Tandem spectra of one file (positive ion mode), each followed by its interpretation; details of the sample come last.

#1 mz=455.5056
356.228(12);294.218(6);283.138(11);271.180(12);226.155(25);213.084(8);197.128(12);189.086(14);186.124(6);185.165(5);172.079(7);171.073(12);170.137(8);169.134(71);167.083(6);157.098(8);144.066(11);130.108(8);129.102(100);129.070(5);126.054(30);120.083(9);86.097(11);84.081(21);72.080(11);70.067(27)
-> Small ions: 169.134 C9H17N2O+, 144.066 C6H10NO3+, 129.102 C6H13N2O+, 129.070 C10H9+, 84.081 C5H10N+, 72.080 C4H10N+. Elutes at 3.3 min.

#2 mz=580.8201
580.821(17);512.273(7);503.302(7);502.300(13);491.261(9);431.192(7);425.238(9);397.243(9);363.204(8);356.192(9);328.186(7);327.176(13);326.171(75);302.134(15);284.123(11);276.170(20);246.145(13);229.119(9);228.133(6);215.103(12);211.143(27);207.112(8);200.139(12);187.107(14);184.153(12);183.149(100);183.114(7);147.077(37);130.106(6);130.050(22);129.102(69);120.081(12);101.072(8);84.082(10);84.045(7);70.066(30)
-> Small ions: 147.077 C5H11N2O3+, 130.050 C5H8NO3+, 129.102 C6H13N2O+, 120.081 C8H10N+, 84.045 C4H6NO+. Elutes at 3.5 min.

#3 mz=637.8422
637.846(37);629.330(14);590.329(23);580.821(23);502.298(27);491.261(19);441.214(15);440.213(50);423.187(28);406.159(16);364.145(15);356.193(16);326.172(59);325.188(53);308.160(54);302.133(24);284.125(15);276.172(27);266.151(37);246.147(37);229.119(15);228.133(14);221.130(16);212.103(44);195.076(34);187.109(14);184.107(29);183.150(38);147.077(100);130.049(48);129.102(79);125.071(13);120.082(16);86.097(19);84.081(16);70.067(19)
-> Small ions: 147.077 C5H11N2O3+, 130.049 C5H8NO3+, 129.102 C6H13N2O+, 125.071 C6H9N2O+, 86.097 C5H12N+, 84.081 C5H10N+. Elutes at 3.6 min.

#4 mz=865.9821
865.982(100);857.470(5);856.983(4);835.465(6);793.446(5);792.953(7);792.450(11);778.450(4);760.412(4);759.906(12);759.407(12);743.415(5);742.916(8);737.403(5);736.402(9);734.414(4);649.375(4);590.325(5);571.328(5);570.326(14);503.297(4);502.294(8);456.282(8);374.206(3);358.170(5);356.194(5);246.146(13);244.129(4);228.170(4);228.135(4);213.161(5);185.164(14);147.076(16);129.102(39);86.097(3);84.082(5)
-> Small ions: 147.076 C5H11N2O3+, 129.102 C6H13N2O+. Elutes at 3.6 min.

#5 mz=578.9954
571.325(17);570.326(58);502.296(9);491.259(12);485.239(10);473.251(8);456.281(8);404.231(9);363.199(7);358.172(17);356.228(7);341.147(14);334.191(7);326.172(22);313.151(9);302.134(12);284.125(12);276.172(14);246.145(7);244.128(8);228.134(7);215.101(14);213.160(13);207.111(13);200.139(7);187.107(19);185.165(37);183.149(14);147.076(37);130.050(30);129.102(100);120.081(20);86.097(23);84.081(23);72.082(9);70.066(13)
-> Small ions: 147.076 C5H11N2O3+, 130.050 C5H8NO3+, 129.102 C6H13N2O+, 120.081 C8H10N+, 86.097 C5H12N+, 84.081 C5H10N+. Elutes at 3.7 min.

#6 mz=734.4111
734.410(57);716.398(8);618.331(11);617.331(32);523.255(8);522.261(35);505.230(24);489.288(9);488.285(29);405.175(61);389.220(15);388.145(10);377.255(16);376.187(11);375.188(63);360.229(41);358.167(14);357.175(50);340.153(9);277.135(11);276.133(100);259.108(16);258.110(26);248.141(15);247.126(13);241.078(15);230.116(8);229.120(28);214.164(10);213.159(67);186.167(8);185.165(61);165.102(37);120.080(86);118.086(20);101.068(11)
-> Small ions: 120.080 C8H10N+, 118.086 C5H12NO2+. Elutes at 3.9 min.

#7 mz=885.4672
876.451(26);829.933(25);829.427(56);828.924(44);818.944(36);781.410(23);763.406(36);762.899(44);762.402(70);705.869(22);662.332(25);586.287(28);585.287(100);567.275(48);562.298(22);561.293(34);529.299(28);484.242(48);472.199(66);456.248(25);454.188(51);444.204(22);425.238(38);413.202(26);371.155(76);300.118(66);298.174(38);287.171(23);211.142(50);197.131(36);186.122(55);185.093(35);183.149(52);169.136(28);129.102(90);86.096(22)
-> Small ions: 129.102 C6H13N2O+, 86.096 C5H12N+. Elutes at 3.9 min.

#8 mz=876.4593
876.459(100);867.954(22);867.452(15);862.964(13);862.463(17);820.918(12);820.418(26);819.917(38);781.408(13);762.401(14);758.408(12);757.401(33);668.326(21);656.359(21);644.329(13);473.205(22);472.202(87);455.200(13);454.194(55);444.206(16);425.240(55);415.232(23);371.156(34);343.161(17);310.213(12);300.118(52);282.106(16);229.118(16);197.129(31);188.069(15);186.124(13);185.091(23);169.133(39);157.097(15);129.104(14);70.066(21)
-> Small ions: 157.097 C7H13N2O2+. Elutes at 4.3 min.

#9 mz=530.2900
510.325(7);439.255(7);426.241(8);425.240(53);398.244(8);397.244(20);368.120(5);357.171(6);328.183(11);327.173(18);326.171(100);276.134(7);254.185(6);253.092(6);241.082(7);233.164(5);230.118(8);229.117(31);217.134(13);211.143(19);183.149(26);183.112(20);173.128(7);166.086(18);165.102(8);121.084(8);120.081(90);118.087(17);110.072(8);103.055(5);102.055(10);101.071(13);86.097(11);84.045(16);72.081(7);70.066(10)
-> Small ions: 173.128 C8H17N2O2+, 166.086 C9H12NO2+, 120.081 C8H10N+, 118.087 C5H12NO2+, 110.072 C5H8N3+, 102.055 C4H8NO2+, 101.071 C4H9N2O+, 72.081 C4H10N+. Elutes at 4.3 min.

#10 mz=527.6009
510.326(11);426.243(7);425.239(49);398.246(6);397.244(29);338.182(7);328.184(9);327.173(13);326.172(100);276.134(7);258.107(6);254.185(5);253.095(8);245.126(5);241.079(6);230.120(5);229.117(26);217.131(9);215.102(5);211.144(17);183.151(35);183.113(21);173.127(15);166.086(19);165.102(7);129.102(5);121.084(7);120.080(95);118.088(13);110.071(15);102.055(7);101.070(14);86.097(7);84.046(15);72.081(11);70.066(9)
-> Small ions: 165.102 C9H13N2O+, 120.080 C8H10N+, 110.071 C5H8N3+, 102.055 C4H8NO2+. Elutes at 4.3 min.

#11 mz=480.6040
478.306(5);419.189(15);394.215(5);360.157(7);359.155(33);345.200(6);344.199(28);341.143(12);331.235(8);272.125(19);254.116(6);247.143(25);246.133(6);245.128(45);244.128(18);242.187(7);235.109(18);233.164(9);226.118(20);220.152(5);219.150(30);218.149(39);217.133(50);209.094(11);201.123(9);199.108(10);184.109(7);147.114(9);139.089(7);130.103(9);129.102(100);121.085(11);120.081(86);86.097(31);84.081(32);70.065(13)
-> Small ions: 129.102 C6H13N2O+, 120.081 C8H10N+, 86.097 C5H12N+, 84.081 C5H10N+, 70.065 C4H8N+. Elutes at 4.4 min.

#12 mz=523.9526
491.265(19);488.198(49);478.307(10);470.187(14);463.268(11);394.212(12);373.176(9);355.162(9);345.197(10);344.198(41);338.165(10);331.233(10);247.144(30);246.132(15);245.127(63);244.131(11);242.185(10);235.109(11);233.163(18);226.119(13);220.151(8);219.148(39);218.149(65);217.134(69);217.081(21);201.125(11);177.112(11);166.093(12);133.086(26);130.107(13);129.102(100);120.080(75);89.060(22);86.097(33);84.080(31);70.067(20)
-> Small ions: 133.086 C6H13O3+, 129.102 C6H13N2O+, 89.060 C4H9O2+. Elutes at 4.5 min.

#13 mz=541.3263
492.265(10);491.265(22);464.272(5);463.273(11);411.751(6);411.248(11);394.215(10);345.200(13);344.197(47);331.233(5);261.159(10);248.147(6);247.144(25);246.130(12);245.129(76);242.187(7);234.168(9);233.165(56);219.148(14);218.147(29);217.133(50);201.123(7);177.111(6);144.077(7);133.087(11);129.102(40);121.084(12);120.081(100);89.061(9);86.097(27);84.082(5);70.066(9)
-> Small ions: 129.102 C6H13N2O+, 120.081 C8H10N+, 86.097 C5H12N+. Elutes at 4.5 min.

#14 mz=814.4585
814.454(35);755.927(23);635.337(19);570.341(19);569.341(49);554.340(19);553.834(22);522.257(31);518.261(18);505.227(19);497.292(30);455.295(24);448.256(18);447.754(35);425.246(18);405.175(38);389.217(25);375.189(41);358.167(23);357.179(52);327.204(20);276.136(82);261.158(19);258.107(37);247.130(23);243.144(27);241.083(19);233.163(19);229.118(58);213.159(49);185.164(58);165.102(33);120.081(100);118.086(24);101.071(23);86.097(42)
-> Small ions: 165.102 C9H13N2O+, 120.081 C8H10N+, 118.086 C5H12NO2+, 101.071 C4H9N2O+, 86.097 C5H12N+. Elutes at 4.6 min.

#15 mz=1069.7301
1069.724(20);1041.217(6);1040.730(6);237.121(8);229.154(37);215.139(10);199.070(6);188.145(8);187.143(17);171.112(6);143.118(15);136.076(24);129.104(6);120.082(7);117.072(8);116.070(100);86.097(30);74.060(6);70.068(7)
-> Small ions: 143.118 C7H15N2O+, 136.076 C8H10NO+, 116.070 C5H10NO2+, 86.097 C5H12N+, 74.060 C3H8NO+. Elutes at 4.9 min.

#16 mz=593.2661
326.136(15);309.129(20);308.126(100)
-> Candidate ion formulas, none certain: C24H41N4O13+, score 0.17. Elutes at 5.7 min.

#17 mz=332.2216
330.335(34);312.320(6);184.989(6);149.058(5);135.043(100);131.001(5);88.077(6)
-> Best ion formula, uncertain: C20H30NO3+. (p = 0.86). Elutes at 6.7 min.
Peak formulas, by exact mass: 135.043 C8H7O2+; 88.077 C4H10NO+

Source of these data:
Source given for the study: food metagenome
Instrument: maXis
Study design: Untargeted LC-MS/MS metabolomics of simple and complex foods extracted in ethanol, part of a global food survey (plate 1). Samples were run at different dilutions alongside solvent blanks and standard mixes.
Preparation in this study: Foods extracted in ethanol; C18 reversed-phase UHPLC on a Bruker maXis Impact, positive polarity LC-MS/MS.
Material: food
Dose: 10x dilution
Extract: ethanol
Method: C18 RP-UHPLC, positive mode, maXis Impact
Project: FOOD Project - Plate 1
